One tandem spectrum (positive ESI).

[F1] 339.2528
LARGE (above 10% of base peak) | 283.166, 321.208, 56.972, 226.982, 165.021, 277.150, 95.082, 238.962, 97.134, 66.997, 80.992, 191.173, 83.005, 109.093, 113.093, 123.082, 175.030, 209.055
Best ion formula, uncertain: C20H35O4+. Some main peaks are unassigned, so the spectrum may be mixed. Retention time: 13.9 min.

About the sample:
Source: Homo sapiens
MS platform: Orbitrap Eclipse
This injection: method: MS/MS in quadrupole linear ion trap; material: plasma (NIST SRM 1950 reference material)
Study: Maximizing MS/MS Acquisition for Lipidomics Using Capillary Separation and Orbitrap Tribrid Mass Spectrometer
Keywords: lipidomics, nanoLC, tribrid instrument
Repository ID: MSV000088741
